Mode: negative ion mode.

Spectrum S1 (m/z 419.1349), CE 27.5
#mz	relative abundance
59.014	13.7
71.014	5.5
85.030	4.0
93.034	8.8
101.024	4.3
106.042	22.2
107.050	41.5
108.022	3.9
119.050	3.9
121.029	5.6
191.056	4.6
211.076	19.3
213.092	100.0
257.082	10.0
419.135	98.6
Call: [M-H]- of C21H24O9; a weak lead is O=C(O)c1c(O)cccc1CCc1ccc(OC2OC(CO)C(O)C(O)C2O)cc1 or something close to it. Likely class: Stilbenes. Estimated probability 0.64.
Assigned peaks: 59.014 C2H3O2- | 71.014 C3H3O2- | 85.030 C4H5O2- | 93.034 C6H5O- | 101.024 C4H5O3- | 106.042 C7H6O-• | 107.050 C7H7O- | 121.029 C7H5O2- | 191.056 C7H11O6- | 211.076 C14H11O2- | 213.092 C14H13O2- | 257.082 C15H13O4- | 419.135 C21H23O9- precursor
Structure candidates for C21H24O9 [M-H]-, most likely first: O=C(O)c1c(O)cccc1CCc1ccc(OC2OC(CO)C(O)C(O)C2O)cc1 (64%) | other (36%)

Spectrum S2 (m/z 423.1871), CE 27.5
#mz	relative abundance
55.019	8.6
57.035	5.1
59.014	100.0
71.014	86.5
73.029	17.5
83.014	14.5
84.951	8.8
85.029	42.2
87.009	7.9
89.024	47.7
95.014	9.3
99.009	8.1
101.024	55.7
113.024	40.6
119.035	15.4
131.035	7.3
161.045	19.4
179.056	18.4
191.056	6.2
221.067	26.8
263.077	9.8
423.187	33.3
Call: Likely formula C18H32O11 ([M-H]-, ion C18H31O11-). Estimated probability 0.83.
Assigned peaks: 55.019 C3H3O- | 57.035 C3H5O- | 59.014 C2H3O2- | 71.014 C3H3O2- | 73.029 C3H5O2- | 83.014 C4H3O2- | 85.029 C4H5O2- | 87.009 C3H3O3- | 89.024 C3H5O3- | 95.014 C5H3O2- | 99.009 C4H3O3- | 101.024 C4H5O3- | 113.024 C5H5O3- | 119.035 C4H7O4- | 131.035 C5H7O4- | 161.045 C6H9O5- | 179.056 C6H11O6- | 191.056 C7H11O6- | 221.067 C8H13O7- | 263.077 C10H15O8- | 423.187 C18H31O11- precursor

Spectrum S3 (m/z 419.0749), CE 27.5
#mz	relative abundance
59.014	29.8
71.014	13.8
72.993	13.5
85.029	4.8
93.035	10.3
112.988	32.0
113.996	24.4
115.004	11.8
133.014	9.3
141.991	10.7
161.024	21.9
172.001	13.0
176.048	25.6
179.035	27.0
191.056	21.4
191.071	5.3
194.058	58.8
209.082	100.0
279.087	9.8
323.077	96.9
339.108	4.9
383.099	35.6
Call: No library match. Tentative formulas, best first: C17H20ClO10-, score 0.14. Precursor loses HCl to 383.099. Small ions: 115.004 C4H3O4-, 93.035 C6H5O-, 72.993 C2HO3-, 71.014 C3H3O2-, 59.014 C2H3O2-.

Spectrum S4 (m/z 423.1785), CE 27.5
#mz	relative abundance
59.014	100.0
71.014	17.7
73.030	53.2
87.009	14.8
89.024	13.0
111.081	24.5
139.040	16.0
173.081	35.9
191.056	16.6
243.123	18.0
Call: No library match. Tentative formulas, best first: C18H32O9P-, score 0.83. Under C18H32O9P-: main product ions: 191.056 C7H11O6-, 173.081 C8H13O4-, 139.040 C7H7O3-, 111.081 C7H11O-, 89.024 C3H5O3-, 87.009 C3H3O3-, 73.030 C3H5O2-, 71.014 C3H3O2-, 59.014 C2H3O2-.

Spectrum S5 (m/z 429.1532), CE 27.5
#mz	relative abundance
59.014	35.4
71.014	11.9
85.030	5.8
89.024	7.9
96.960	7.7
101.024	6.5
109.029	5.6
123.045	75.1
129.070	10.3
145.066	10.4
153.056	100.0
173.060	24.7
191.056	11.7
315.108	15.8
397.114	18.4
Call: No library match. Tentative formulas, best first: C23H25O8-, score 0.31. Small ions: 153.056 C8H9O3-, 129.070 C10H9-, 123.045 C7H7O2-, 109.029 C6H5O2-, 101.024 C4H5O3-, 89.024 C3H5O3-, 85.030 C4H5O2-, 71.014 C3H3O2-, 59.014 C2H3O2-.

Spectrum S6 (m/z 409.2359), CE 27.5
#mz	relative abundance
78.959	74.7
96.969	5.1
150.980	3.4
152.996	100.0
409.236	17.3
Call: Probably LPA 16:0, C19H39O7P, as [M-H]-. Estimated probability 0.84.
Assigned peaks: 78.959 O3P- | 96.969 H2O4P- | 152.996 C3H6O5P- | 409.236 C19H38O7P- precursor

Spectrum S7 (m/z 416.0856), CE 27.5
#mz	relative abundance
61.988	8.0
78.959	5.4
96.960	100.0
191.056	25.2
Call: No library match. Tentative formulas, best first: C13H22NO12S-, score 0.30.

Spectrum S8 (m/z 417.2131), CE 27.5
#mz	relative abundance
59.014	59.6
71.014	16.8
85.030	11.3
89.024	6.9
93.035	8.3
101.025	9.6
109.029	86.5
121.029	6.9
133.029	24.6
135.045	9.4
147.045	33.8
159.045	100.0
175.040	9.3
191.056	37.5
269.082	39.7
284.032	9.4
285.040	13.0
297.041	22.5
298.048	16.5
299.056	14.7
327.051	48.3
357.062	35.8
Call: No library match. Tentative formulas, best first: C20H33O9-, score 0.25. Small ions: 109.029 C6H5O2-, 101.025 C4H5O3-, 93.035 C6H5O-, 89.024 C3H5O3-, 85.030 C4H5O2-, 71.014 C3H3O2-, 59.014 C2H3O2-.

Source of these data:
Study organism: Nerium oleander
Acquired on: Q Exactive
Study: Reference metabolome of Nerium oleander, several tissues, redundant spectra removed
